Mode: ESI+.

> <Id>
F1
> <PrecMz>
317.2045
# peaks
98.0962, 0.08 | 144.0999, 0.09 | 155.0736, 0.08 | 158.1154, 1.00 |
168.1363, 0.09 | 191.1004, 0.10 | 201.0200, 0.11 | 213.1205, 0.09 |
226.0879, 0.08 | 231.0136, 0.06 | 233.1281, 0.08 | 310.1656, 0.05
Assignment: Ion formula C15H29N2O5+; adduct and structure open. This scan alone may not settle the call. Much of the strong signal is not assigned to this ion. Observed at 187 s.

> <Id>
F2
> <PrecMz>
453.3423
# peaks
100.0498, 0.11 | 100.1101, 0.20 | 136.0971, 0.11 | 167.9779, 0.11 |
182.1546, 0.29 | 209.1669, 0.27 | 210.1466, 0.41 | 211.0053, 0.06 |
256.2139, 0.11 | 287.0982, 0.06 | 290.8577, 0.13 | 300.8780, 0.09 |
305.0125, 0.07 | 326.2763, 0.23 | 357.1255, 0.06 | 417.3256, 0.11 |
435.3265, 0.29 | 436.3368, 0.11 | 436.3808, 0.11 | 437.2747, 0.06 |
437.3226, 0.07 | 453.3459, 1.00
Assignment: Ion formula probably C24H45N4O4+. This scan alone may not settle the call. Observed at 193 s.

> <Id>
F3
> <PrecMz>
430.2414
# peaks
99.0465, 0.05 | 102.0921, 0.08 "C5H12NO+" | 115.0382, 0.22 "C5H7O3+ (*C(=O)CCC(=O)OC)" | 123.1177, 0.23 "C9H15+" |
124.1234, 0.04 | 159.0380, 0.04 | 159.0668, 0.54 | 160.0660, 0.09 |
185.0954, 0.09 "C13H13O+" | 216.0917, 0.03 | 216.1214, 1.00 "C10H18NO4+" | 216.2381, 0.03 |
217.1245, 0.13 | 226.0787, 0.03 | 242.1333, 0.06 | 261.0988, 0.03 |
269.0936, 0.04 | 315.2188, 0.03 | 325.0466, 0.03 | 339.9664, 0.04 |
394.1195, 0.03 | 430.2361, 0.05
Assignment: [M+H]+ of C21H35NO8, probably COC(=O)CCC(=O)OCCN1C(C)(C)CC(OC(=O)CCC(=O)OC)CC1(C)C. Likely class: Carboxylic acids and derivatives. Observed at 197 s.
Ranked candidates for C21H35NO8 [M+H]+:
COC(=O)CCC(=O)OCCN1C(C)(C)CC(OC(=O)CCC(=O)OC)CC1(C)C, p=0.76
not listed, p=0.24

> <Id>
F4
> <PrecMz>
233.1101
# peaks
109.0099, 0.03 | 124.0213, 0.02 | 151.0319, 1.00 "C7H7N2S+ (*Nc1nc2ccccc2s1)" | 151.0732, 0.04 |
152.0319, 0.13 | 152.0664, 0.02 | 153.0346, 0.02 | 233.1092, 0.17 "precursor"
Assignment: [M+H]+ of C13H16N2S, probably N-Cyclohexyl-1,3-benzothiazol-2-amine, c1ccc2sc(NC3CCCCC3)nc2c1. Likely class: Benzothiazoles. Observed at 254 s.
Ranked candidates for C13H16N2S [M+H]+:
N-Cyclohexyl-1,3-benzothiazol-2-amine, c1ccc2sc(NC3CCCCC3)nc2c1, p=0.77
not listed, p=0.23

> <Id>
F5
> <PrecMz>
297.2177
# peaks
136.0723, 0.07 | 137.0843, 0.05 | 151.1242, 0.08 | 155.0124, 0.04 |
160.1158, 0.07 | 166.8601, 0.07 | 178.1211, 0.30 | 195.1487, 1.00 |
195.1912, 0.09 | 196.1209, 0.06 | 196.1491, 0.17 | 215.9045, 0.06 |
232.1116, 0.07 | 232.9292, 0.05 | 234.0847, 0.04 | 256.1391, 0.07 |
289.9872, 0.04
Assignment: Tentative formulas, best first: C16H29N2O3+ (score 0.17, explains 41%). Observed at 268 s.

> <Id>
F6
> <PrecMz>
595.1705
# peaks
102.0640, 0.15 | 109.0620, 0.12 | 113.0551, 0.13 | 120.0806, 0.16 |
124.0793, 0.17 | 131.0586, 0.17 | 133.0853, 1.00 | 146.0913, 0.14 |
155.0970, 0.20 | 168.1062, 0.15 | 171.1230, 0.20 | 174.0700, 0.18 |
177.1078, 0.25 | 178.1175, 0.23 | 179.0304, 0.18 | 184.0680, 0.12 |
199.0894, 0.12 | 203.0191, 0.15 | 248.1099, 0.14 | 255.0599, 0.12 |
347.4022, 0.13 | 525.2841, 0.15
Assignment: By mass alone: 146.0913 C5H12N3O2+, 120.0806 C8H10N+. Commonly read as 120.0806 (phenylalanine immonium), though other structures fit. Observed at 268 s.

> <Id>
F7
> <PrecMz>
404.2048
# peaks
103.0559, 0.23 | 104.9076, 0.16 | 105.0686, 1.00 "C8H9+" | 106.0709, 0.19 |
119.0499, 0.97 "C8H7O+" | 120.0559, 0.18 | 121.0637, 0.94 "C8H9O+" | 122.0635, 0.26 |
129.0532, 0.18 "C6H9O3+" | 147.0655, 0.25 "C6H11O4+" | 163.1051, 0.12 | 175.1031, 0.12 |
179.1398, 0.23 | 202.1561, 0.16 | 205.1078, 0.14 "C9H17O5+" | 249.1070, 0.15 |
286.0954, 0.17 | 290.9241, 0.13 | 298.2278, 0.12 | 318.8715, 0.12 |
337.0981, 0.17 | 356.9627, 0.12
Assignment: Ion formula probably C22H30NO6+. This scan alone may not settle the call. Observed at 298 s.

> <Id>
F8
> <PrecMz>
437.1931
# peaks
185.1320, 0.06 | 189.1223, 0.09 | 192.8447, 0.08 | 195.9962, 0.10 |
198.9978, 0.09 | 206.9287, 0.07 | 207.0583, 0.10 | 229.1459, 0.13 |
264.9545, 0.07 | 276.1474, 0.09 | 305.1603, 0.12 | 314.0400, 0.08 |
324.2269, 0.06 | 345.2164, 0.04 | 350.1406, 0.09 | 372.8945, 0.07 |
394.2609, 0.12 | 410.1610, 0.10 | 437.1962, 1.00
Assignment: Ion formula probably C24H30NaO6+. Another ion of the same compound would help confirm this. Observed at 323 s.

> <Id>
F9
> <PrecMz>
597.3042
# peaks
98.9625, 0.12 | 133.0977, 0.14 | 167.1399, 0.08 | 196.9013, 0.09 |
200.1455, 0.11 | 204.1435, 0.12 | 208.1311, 0.05 | 214.9260, 0.10 |
258.1802, 0.08 | 274.0584, 0.07 | 289.0424, 0.07 | 305.0228, 0.11 |
334.9953, 0.08 | 337.2740, 1.00 "C21H37O3+" | 338.2671, 0.14 | 338.2847, 0.18 |
380.8642, 0.12 | 507.1032, 0.07 | 535.2889, 0.08 | 557.2625, 0.05 |
572.2573, 0.05 | 588.1998, 0.09
Assignment: A weak lead: LPI 18:2, C27H49O12P, [M+H]+. Observed at 332 s.

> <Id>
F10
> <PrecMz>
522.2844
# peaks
106.0386, 0.06 | 109.0999, 0.16 "C8H13+" | 121.0989, 0.08 | 149.0535, 0.06 |
155.0097, 0.13 "C3H8O5P+" | 156.0145, 0.05 | 173.0172, 0.07 | 180.1400, 0.07 |
184.0770, 0.07 | 196.0739, 0.07 | 197.1615, 0.06 | 209.1860, 0.06 |
239.1467, 0.07 "C10H23O6+" | 263.2327, 0.10 | 277.2506, 0.08 "C19H33O+" | 323.2259, 0.06 |
337.2742, 1.00 "C21H37O3+" | 338.2759, 0.09 | 350.2652, 0.09 | 351.2640, 0.06 "C18H40O4P+" |
408.8153, 0.06 | 463.2411, 0.07 "C22H40O8P+ loss of C2H5NO"
Assignment: Ion formula probably C24H45NO9P+. Likely class: Glycerophospholipids. Observed at 343 s.

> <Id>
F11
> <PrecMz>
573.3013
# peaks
109.1085, 0.09 | 155.0115, 0.12 | 159.9990, 0.08 | 173.0282, 0.14 "C3H9O8+" |
174.0980, 0.09 | 231.0994, 0.09 | 237.0640, 0.07 | 239.2311, 0.24 |
261.0337, 0.05 | 306.1112, 0.07 | 313.2726, 1.00 "C19H37O3+" | 314.2706, 0.22 |
315.2767, 0.06 | 323.0249, 0.05 | 335.0726, 0.07 "C9H20O11P+" | 416.2150, 0.06 |
429.0103, 0.06 | 431.2578, 0.07 "C22H40O6P+" | 464.2410, 0.07 | 473.1926, 0.07 |
474.2021, 0.05 | 477.2919, 0.07
Assignment: A weak lead: LPI 16:0, C25H49O12P, [M+H]+. Observed at 348 s.

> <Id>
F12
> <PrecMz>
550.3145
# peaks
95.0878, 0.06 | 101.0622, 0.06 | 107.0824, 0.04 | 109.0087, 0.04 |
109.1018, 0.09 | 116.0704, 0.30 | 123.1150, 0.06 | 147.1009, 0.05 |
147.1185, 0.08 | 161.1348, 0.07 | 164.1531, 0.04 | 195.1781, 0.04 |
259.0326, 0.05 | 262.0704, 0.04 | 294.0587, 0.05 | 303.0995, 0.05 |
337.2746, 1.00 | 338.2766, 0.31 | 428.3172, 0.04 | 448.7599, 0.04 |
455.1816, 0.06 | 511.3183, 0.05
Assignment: By mass alone: 116.0704 C5H10NO2+, 109.1018 C8H13+. Observed at 354 s.

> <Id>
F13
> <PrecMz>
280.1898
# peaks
109.0981, 0.03 | 119.0382, 0.03 | 123.0151, 0.03 | 131.0999, 0.03 |
136.1092, 0.02 | 137.1079, 0.03 | 138.0538, 0.03 | 150.0939, 0.03 |
151.0933, 0.02 | 164.1054, 0.05 "C10H14NO+" | 178.1326, 0.03 | 186.0348, 0.02 |
186.0787, 0.03 | 195.0888, 0.18 | 201.0108, 0.02 | 201.0506, 0.02 |
224.1264, 1.00 "C12H18NO3+ loss of C4H8" | 224.1692, 0.03 | 225.1272, 0.15 | 280.1876, 0.45 "precursor"
Assignment: Likely formula C16H25NO3 ([M+H]+, ion C16H26NO3+). This scan alone may not settle the call. Observed at 361 s.
Ranked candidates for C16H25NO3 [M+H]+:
Axomadol, COc1cccc(C2(O)CC(O)CCC2CN(C)C)c1, p=0.13
not listed, p=0.87

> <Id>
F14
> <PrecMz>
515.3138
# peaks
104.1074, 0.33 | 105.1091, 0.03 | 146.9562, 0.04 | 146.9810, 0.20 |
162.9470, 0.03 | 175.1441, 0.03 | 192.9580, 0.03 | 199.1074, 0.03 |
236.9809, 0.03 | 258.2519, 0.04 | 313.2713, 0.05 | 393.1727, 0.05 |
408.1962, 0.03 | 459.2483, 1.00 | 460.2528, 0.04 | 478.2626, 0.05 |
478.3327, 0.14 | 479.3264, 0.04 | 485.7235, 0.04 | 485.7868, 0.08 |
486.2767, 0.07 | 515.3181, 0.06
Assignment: Mass differences fit C4H8 to 459.2483. By mass alone: 104.1074 C5H14NO+. Commonly read as 104.1074 (choline), though other structures fit. Observed at 362 s.

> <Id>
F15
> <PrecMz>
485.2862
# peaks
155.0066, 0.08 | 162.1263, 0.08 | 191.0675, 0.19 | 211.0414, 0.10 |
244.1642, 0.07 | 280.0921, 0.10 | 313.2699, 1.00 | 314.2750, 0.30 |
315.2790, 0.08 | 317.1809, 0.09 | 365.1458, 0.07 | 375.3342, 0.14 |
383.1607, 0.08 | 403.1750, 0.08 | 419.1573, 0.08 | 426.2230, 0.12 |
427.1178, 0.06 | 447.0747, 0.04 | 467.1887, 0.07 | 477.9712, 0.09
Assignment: Ion formula C22H46O9P+; adduct and structure open. Observed at 367 s.

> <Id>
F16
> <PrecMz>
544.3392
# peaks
104.1050, 0.08 | 105.0260, 0.14 | 140.0111, 0.07 | 146.9740, 0.12 |
148.9599, 0.07 "CH3NaO5P+" | 177.0010, 0.07 | 184.0732, 0.10 | 190.9606, 0.08 |
305.0708, 0.08 | 307.0326, 0.07 | 321.2227, 0.07 | 323.1811, 0.09 |
329.1749, 0.08 | 333.1459, 0.09 | 339.2920, 0.14 | 341.3326, 0.08 |
433.2243, 0.08 | 467.2413, 0.09 | 485.2667, 1.00 "C23H43NaO7P+ loss of C3H9N" | 486.2648, 0.31 |
541.8425, 0.10 | 544.3395, 0.16 "precursor"
Assignment: Ion formula probably C26H52NNaO7P+. This scan alone may not settle the call. Observed at 370 s.

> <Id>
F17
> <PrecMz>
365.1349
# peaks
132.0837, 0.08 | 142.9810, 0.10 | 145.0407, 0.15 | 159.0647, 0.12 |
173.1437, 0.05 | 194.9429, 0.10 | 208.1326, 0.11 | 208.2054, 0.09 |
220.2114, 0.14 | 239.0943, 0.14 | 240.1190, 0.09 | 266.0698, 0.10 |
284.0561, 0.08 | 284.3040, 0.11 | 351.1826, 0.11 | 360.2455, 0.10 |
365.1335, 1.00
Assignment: Ion formula C20H22NaO5+; adduct and structure open. Another ion of the same compound would help confirm this. Observed at 374 s.

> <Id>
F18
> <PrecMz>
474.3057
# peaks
101.0598, 0.51 "C5H9O2+" | 102.0628, 0.13 | 109.0636, 0.14 "C7H9O+" | 111.0299, 0.17 "C2H7O5+" |
111.0438, 0.18 "C6H7O2+" | 128.9998, 0.12 | 129.0546, 0.50 "C6H9O3+" | 164.0334, 0.12 "C8H6NO3+" |
183.0448, 0.13 "C12H7O2+" | 211.1314, 1.00 "C12H19O3+" | 212.1365, 0.20 | 220.1114, 0.14 "C16H14N+" |
221.0847, 0.33 | 227.1388, 0.14 | 229.1422, 0.51 "C12H21O4+" | 230.0420, 0.14 |
230.1519, 0.12 "C15H20NO+" | 243.0917, 0.14 | 321.1583, 0.14 | 329.2360, 0.15 |
339.1842, 0.13 | 457.2849, 0.16
Assignment: Ion formula C24H44NO8+; adduct and structure open. This scan alone may not settle the call. Observed at 379 s.

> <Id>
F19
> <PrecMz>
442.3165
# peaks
112.0786, 0.09 | 142.0461, 0.16 | 158.0781, 0.36 | 161.0882, 0.07 |
162.1106, 0.09 | 168.0653, 0.11 "C8H10NO3+" | 169.0897, 0.07 | 170.0843, 0.13 |
184.0591, 0.14 "C8H10NO4+" | 186.0742, 1.00 "C8H12NO4+" | 186.1109, 0.08 "C9H16NO3+" | 187.0761, 0.14 |
202.0710, 0.19 "C8H12NO5+" | 265.1996, 0.08 "C13H29O5+" | 265.2539, 0.10 "C18H33O+" | 326.2959, 0.07 |
378.3051, 0.09 | 396.3247, 0.08 | 414.3209, 0.19 "C23H44NO5+ loss of CO" | 415.3222, 0.08 |
424.3040, 0.22 "C24H42NO5+ loss of H2O" | 440.3540, 0.07
Assignment: Ion formula probably C24H44NO6+. Observed at 386 s.

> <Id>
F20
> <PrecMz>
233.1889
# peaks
120.0903, 0.05 | 131.1112, 0.04 | 133.0652, 0.07 "C9H9O+" | 135.1133, 0.05 |
142.0759, 0.04 | 156.0856, 0.07 | 159.1147, 0.04 | 160.1148, 0.05 |
161.0963, 0.18 "C11H13O+ loss of C5H12" | 163.1126, 0.05 "C11H15O+ loss of C5H10" | 173.1153, 0.04 | 175.0981, 0.04 |
189.1624, 0.12 "C14H21+ loss of C2H4O" | 199.1309, 0.06 | 201.1251, 0.11 | 202.1381, 0.09 |
202.1973, 0.05 | 203.1420, 0.05 "C14H19O+ loss of C2H6" | 216.1693, 0.07 | 217.1574, 1.00 "C15H21O+ loss of CH4" |
218.1572, 0.25 | 233.1881, 0.90 "precursor"
Assignment: Likely formula C16H24O ([M+H]+, ion C16H25O+). This scan alone may not settle the call. Observed at 398 s.

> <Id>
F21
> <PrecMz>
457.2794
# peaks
105.0684, 0.10 "C8H9+" | 133.0640, 0.43 "C9H9O+" | 134.0691, 0.16 | 135.0784, 1.00 |
136.0885, 0.07 | 151.0750, 0.07 "C9H11O2+" | 165.0359, 0.37 "C9H9OS+" | 167.0487, 0.17 |
167.0717, 0.07 | 167.0931, 0.10 | 179.0541, 0.19 "C7H15OS2+" | 203.1404, 0.07 |
236.0858, 0.07 | 236.1840, 0.09 | 245.1214, 0.07 "C12H21O3S+" | 277.1598, 0.35 "C17H25OS+" |
278.1651, 0.11 | 290.1095, 0.09 | 295.1713, 0.62 "C17H27O2S+" | 296.1682, 0.11 |
370.2191, 0.07 | 414.0896, 0.06
Assignment: Likely formula C25H44O3S2 ([M+H]+, ion C25H45O3S2+). Observed at 410 s.

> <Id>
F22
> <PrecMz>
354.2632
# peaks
99.0607, 0.13 | 108.0780, 0.14 | 109.1000, 0.12 "C8H13+" | 119.0835, 0.09 |
127.0868, 0.16 | 131.0852, 0.11 "C10H11+" | 132.0945, 0.18 | 134.0956, 0.22 "C9H12N+" |
136.1117, 1.00 "C9H14N+" | 137.0929, 0.20 | 137.1163, 0.11 | 155.1072, 0.25 "C9H15O2+" |
161.1258, 0.15 | 164.1039, 0.31 | 182.1133, 0.23 | 200.1260, 0.57 "C10H18NO3+" |
201.1342, 0.09 | 203.1749, 0.13 | 255.8439, 0.14 | 268.0749, 0.10 |
301.0543, 0.11 | 314.2875, 0.16
Assignment: Ion formula probably C20H36NO4+. Observed at 414 s.

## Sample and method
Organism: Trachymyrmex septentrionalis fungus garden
MS platform: maXis
Material: fungus garden
Method: C18 UHPLC, maXis Q-TOF ESI
Extract: DCM:MeOH 2:1
Project: 20180213 NSF FGA metadata MassIVE
Tags: Fungus-growing Ants, Trachymyrmex septentrionalis
